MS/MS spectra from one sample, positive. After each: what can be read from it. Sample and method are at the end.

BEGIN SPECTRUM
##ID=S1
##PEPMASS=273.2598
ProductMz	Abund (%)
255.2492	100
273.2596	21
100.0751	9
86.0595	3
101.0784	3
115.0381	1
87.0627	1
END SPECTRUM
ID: Ion formula probably C16H34NO2+. The selected precursor is its M+1 isotope peak. tR 1.4 min. Collision energy 27.

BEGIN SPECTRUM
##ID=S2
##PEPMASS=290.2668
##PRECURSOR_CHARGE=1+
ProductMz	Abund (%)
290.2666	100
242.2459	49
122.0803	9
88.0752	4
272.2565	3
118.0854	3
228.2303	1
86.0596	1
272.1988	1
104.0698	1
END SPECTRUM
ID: Ion C16H36NO3+, likely [M+H]+ of C16H35NO3; structure open. Likely class: Organonitrogen compounds. tR 1.5 min. Collision energy 27.
Structure candidates for C16H35NO3 [M+H]+, most likely first: 0.46 N,N-bis(2-hydroxyethyl)dodecan-1-amine oxide, CCCCCCCCCCCC[N+]([O-])(CCO)CCO; 0.54 other
Annotated peaks: 88.0752 C4H10NO+; 118.0854 C5H12NO2+; 122.0803 C4H12NO3+; 242.2459 C15H32NO+ (loss of CH4O2); 272.2565 C16H34NO2+ (loss of H2O); 290.2666 precursor

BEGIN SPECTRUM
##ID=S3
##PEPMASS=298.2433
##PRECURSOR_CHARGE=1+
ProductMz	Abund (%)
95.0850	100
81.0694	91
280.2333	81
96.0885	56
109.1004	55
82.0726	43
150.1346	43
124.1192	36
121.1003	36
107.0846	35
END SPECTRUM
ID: Ion formula probably C18H33O3+. The selected precursor is its M+1 isotope peak. tR 1.5 min. Collision energy 27.

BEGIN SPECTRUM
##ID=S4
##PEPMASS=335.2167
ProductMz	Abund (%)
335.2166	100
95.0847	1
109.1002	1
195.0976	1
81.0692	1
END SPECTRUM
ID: Ion C18H32NaO4+, likely [M+Na]+ of C18H32O4; structure open. tR 1.5 min. Collision energy 27.
Structure candidates for C18H32O4 [M+Na]+, most likely first: 0.07 9-hydroxy-9-[(1E,3Z)-nona-1,3-dienoxy]nonanoic acid, CCCCCC=CC=COC(O)CCCCCCCC(=O)O; 0.93 other
Annotated peaks: 81.0692 C6H9+; 95.0847 C7H11+; 109.1002 C8H13+; 195.0976 C9H16NaO3+; 335.2166 precursor

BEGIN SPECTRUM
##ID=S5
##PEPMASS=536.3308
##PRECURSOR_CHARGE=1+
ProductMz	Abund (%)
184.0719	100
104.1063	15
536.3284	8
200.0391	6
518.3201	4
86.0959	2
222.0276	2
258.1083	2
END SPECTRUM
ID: A weak lead: LPC 18:2;O, C26H50NO8P, [M+H]+. tR 1.4 min. Collision energy 27.
Annotated peaks: 104.1063 C5H14NO+; 184.0719 C5H15NO4P+; 536.3284 precursor

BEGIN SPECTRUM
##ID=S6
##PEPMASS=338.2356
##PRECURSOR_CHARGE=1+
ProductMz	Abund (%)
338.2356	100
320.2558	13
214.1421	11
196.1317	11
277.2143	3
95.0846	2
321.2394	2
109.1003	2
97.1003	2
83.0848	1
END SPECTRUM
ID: By mass alone: 109.1003 C8H13+, 97.1003 C7H13+, 83.0848 C6H11+. tR 1.5 min. Collision energy 27.

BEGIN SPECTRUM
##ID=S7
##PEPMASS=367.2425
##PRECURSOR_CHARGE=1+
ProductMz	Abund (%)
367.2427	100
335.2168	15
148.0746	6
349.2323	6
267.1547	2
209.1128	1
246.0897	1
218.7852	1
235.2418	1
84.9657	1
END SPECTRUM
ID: Candidate ion formulas, none certain: C16H35N2O7+ (score 0.39, explains 75%). tR 1.6 min. Collision energy 27.

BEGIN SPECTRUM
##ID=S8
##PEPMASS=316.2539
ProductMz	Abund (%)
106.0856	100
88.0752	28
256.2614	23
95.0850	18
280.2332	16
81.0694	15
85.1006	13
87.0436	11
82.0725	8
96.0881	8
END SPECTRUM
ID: By mass alone: 106.0856 C4H12NO2+, 95.0850 C7H11+, 88.0752 C4H10NO+, 87.0436 C4H7O2+, 85.1006 C6H13+, 81.0694 C6H9+. The spectrum may be mixed. tR 1.5 min. Collision energy 27.

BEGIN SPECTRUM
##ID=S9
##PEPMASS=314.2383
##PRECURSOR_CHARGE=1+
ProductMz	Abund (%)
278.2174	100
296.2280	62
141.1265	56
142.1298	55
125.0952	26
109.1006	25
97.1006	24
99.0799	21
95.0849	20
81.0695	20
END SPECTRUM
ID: Ion formula C18H33O4+; adduct and structure open. The selected precursor is its M+1 isotope peak. tR 1.5 min. Collision energy 27.

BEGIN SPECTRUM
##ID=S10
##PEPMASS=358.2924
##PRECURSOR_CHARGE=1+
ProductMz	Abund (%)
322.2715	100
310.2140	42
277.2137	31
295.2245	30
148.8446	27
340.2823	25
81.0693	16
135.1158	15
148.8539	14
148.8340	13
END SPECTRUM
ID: Ion formula probably C20H40NO4+. tR 1.4 min. Collision energy 27.
Annotated peaks: 81.0693 C6H9+; 135.1158 C10H15+; 277.2137 C18H29O2+ (loss of C2H11NO2); 295.2245 C18H31O3+ (loss of C2H9NO); 322.2715 C20H36NO2+ (loss of 2 H2O); 340.2823 C20H38NO3+ (loss of H2O)

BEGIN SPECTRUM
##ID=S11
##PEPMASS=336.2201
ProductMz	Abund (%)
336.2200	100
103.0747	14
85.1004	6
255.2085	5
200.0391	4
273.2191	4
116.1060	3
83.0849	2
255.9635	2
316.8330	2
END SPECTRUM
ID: Ion C18H32NaO4+, likely [M+Na]+ of C18H32O4; structure open. The selected precursor is its M+1 isotope peak. tR 1.5 min. Collision energy 27.

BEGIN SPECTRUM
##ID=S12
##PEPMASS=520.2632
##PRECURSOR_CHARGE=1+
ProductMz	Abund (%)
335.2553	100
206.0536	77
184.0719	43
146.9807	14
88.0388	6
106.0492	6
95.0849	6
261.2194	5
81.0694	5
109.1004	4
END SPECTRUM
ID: Probably LPS 18:3, C24H42NO9P, as [M+H]+. This scan alone may not settle the call. tR 1.4 min. Collision energy 27.
Annotated peaks: 81.0694 C6H9+; 88.0388 C3H6NO2+; 95.0849 C7H11+; 106.0492 C3H8NO3+; 109.1004 C8H13+; 184.0719 C5H15NO4P+; 261.2194 C18H29O+; 335.2553 C21H35O3+

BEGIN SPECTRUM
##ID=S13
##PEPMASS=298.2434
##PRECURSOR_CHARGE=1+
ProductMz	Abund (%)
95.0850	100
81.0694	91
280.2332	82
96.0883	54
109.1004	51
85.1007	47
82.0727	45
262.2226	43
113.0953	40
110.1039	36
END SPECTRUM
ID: Ion formula probably C18H33O3+. The selected precursor is its M+1 isotope peak. tR 1.4 min. Collision energy 27.

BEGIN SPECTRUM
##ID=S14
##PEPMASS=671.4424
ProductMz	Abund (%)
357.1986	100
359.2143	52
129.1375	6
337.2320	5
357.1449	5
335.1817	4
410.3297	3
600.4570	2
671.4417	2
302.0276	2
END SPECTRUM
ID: Ion formula probably C32H64NO13+. The selected precursor is its M+1 isotope peak. tR 1.5 min. Collision energy 27.

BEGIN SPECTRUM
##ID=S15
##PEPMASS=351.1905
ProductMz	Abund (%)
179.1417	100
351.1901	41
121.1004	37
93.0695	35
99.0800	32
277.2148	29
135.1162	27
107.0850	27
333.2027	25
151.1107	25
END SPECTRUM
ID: By mass alone: 135.1162 C10H15+, 121.1004 C9H13+, 107.0850 C8H11+, 93.0695 C7H9+. Candidate ion formulas, none certain: C18H27N2O5+ (score 0.23, explains 86%). tR 1.4 min. Collision energy 27.

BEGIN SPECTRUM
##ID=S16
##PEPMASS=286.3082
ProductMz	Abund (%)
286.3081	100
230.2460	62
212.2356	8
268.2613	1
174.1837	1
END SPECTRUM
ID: Ion formula probably C18H40NO+. tR 1.4 min. Collision energy 27.
Annotated peaks: 212.2356 C14H30N+ (loss of C4H10O); 230.2460 C14H32NO+ (loss of C4H8); 286.3081 precursor

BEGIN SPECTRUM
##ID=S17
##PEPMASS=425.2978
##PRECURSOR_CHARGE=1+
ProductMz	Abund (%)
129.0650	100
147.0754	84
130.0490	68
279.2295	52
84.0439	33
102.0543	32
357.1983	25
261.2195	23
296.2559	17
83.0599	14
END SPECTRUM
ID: Ion C23H41N2O5+, likely [M+H]+ of C23H40N2O5; structure open. Likely class: Carboxylic acids and derivatives. This scan alone may not settle the call. tR 1.5 min. Collision energy 27.
Annotated peaks: 83.0599 C4H7N2+; 84.0439 C4H6NO+; 102.0543 C4H8NO2+; 129.0650 C5H9N2O2+; 130.0490 C5H8NO3+; 147.0754 C5H11N2O3+; 261.2195 C18H29O+; 279.2295 C18H31O2+; 296.2559 C18H34NO2+

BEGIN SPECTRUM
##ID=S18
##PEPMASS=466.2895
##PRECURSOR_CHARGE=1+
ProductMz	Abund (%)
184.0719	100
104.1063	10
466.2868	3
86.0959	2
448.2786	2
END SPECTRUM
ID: Ion C22H45NO7P+, likely [M+H]+ of C22H44NO7P; structure open. Likely class: Glycerophospholipids. tR 1.5 min. Collision energy 27.
Annotated peaks: 104.1063 C5H14NO+; 184.0719 C5H15NO4P+; 466.2868 precursor

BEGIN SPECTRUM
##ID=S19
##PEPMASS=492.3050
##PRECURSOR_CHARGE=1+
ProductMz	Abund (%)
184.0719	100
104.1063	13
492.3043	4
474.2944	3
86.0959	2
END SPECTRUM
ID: A weak lead: LPC 16:2, C24H46NO7P, [M+H]+. This scan alone may not settle the call. tR 1.6 min. Collision energy 27.
Annotated peaks: 104.1063 C5H14NO+; 184.0719 C5H15NO4P+; 492.3043 precursor

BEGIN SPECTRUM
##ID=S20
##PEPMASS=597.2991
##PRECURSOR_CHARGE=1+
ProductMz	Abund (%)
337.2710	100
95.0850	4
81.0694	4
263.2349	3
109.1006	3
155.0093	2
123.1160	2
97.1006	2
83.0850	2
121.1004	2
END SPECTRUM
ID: Probably LPI 18:2, C27H49O12P, as [M+H]+. tR 1.6 min. Collision energy 27.
Annotated peaks: 337.2710 C21H37O3+

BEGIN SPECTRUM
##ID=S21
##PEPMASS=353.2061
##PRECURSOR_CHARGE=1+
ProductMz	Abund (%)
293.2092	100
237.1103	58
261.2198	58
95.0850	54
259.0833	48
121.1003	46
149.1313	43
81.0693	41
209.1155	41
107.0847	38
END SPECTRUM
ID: By mass alone: 149.1313 C11H17+, 121.1003 C9H13+, 107.0847 C8H11+, 95.0850 C7H11+, 81.0693 C6H9+. tR 1.4 min. Collision energy 27.

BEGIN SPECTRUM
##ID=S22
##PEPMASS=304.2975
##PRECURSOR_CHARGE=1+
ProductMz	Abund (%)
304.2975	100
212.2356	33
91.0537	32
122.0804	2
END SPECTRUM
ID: Likely Benzododecinium, CCCCCCCCCCCC[N+](C)(C)Cc1ccccc1 or a close isomer (C21H38N, [M]+). tR 1.4 min. Collision energy 27.
Structure candidates, most likely first: 0.48 Benzododecinium, CCCCCCCCCCCC[N+](C)(C)Cc1ccccc1 as [M]+; 0.05 N-benzyl-12-methyltridecan-1-amine, CC(C)CCCCCCCCCCCNCc1ccccc1 as [M+H]+; 0.47 other
Annotated peaks: 91.0537 C7H7+; 212.2356 C14H30N+ (loss of C7H8); 304.2975 precursor

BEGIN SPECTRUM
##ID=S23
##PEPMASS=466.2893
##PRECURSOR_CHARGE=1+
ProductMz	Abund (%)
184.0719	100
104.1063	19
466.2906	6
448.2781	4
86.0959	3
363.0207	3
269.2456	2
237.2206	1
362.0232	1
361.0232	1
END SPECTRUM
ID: Ion C22H45NO7P+, likely [M+H]+ of C22H44NO7P; structure open. Likely class: Glycerophospholipids. tR 1.6 min. Collision energy 27.
Annotated peaks: 104.1063 C5H14NO+; 184.0719 C5H15NO4P+; 466.2906 precursor

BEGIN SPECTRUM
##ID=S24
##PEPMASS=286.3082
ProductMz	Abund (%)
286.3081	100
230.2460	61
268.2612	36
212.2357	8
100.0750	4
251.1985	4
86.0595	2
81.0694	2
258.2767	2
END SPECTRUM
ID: Ion formula probably C18H40NO+. tR 1.6 min. Collision energy 27.
Annotated peaks: 212.2357 C14H30N+ (loss of C4H10O); 230.2460 C14H32NO+ (loss of C4H8); 286.3081 precursor

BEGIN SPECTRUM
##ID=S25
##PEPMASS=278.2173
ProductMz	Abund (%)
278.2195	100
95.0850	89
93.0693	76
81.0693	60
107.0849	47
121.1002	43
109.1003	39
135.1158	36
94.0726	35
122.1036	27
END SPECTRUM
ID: By mass alone: 109.1003 C8H13+, 95.0850 C7H11+, 81.0693 C6H9+. tR 1.5 min. Collision energy 27.

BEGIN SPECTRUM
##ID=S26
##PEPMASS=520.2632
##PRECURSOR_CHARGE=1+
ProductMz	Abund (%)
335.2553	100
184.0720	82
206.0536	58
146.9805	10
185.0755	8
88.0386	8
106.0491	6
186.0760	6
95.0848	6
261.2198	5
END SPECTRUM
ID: A weak lead: LPS 18:3, C24H42NO9P, [M+H]+. This scan alone may not settle the call. tR 1.6 min. Collision energy 27.
Annotated peaks: 88.0386 C3H6NO2+; 95.0848 C7H11+; 106.0491 C3H8NO3+; 184.0720 C5H15NO4P+; 261.2198 C18H29O+; 335.2553 C21H35O3+

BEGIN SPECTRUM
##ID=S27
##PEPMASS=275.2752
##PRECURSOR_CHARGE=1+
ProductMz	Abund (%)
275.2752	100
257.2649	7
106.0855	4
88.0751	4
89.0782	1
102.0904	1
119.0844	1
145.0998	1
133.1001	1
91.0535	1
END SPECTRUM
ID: No confident match or formula. tR 1.6 min. Collision energy 27.

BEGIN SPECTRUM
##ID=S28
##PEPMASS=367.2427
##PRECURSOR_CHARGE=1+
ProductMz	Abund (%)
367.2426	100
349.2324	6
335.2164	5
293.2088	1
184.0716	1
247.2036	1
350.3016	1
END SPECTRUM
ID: Ion formula probably C19H36NaO5+. tR 1.5 min. Collision energy 27.
Structure candidates for C19H36O5 [M+Na]+, most likely first: 0.21 bempedoic acid, CC(C)(CCCCCC(O)CCCCCC(C)(C)C(=O)O)C(=O)O; 0.79 other
Annotated peaks: 335.2164 C18H32NaO4+ (loss of CH4O); 349.2324 C19H34NaO4+ (loss of H2O); 367.2426 precursor

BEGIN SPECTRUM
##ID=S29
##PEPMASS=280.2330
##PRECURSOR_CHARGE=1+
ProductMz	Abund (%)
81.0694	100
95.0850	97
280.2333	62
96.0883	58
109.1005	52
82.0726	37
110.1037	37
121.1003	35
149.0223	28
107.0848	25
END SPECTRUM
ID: Ion formula probably C18H31O2+. The selected precursor is its M+1 isotope peak. tR 1.5 min. Collision energy 27.

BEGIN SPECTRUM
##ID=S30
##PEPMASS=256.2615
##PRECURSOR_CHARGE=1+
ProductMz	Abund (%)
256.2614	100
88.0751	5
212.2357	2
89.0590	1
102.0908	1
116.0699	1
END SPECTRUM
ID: Ion formula probably C16H34NO+. tR 1.5 min. Collision energy 27.
Annotated peaks: 88.0751 C4H10NO+; 102.0908 C5H12NO+; 212.2357 C14H30N+ (loss of C2H4O); 256.2614 precursor

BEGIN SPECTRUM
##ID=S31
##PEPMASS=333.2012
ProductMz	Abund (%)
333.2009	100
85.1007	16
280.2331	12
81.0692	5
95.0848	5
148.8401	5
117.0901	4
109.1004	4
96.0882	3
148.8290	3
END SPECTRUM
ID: By mass alone: 109.1004 C8H13+, 95.0848 C7H11+, 85.1007 C6H13+, 81.0692 C6H9+. tR 1.5 min. Collision energy 27.

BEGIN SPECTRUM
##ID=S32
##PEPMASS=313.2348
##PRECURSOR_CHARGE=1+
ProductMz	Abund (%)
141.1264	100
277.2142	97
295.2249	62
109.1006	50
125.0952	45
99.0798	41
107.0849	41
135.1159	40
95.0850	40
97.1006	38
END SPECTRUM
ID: Ion formula C18H33O4+; adduct and structure open. This scan alone may not settle the call. tR 1.6 min. Collision energy 27.
Annotated peaks: 95.0850 C7H11+; 97.1006 C7H13+; 99.0798 C6H11O+; 107.0849 C8H11+; 109.1006 C8H13+; 125.0952 C8H13O+; 135.1159 C10H15+; 141.1264 C9H17O+; 277.2142 C18H29O2+ (loss of 2 H2O); 295.2249 C18H31O3+ (loss of H2O)

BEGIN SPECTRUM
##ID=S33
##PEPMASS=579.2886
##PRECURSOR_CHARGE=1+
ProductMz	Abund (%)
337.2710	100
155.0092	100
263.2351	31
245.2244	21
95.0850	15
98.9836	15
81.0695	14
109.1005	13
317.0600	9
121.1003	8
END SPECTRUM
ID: Ion formula probably C27H48O11P+. This scan alone may not settle the call. tR 1.6 min. Collision energy 27.
Annotated peaks: 81.0695 C6H9+; 95.0850 C7H11+; 98.9836 H4O4P+; 109.1005 C8H13+; 121.1003 C9H13+; 155.0092 C3H8O5P+; 245.2244 C18H29+; 263.2351 C18H31O+; 337.2710 C21H37O3+

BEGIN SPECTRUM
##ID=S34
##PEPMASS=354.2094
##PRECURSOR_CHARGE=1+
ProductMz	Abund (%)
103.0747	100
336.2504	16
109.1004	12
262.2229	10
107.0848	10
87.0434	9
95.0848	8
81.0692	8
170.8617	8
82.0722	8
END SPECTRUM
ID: By mass alone: 109.1004 C8H13+, 107.0848 C8H11+, 95.0848 C7H11+, 87.0434 C4H7O2+, 81.0692 C6H9+. Candidate ion formulas, none certain: C19H32NO3S+ (score 0.32, explains 61%). tR 1.4 min. Collision energy 27.

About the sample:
Species: Helicoverpa armigera
MS platform: Thermo Fusion Tribrid Orbitrap
Treatment: artificial diet (control)
Medium: artificial diet
Method: positive mode
Material: whole larvae
Time: late response (48 h)
This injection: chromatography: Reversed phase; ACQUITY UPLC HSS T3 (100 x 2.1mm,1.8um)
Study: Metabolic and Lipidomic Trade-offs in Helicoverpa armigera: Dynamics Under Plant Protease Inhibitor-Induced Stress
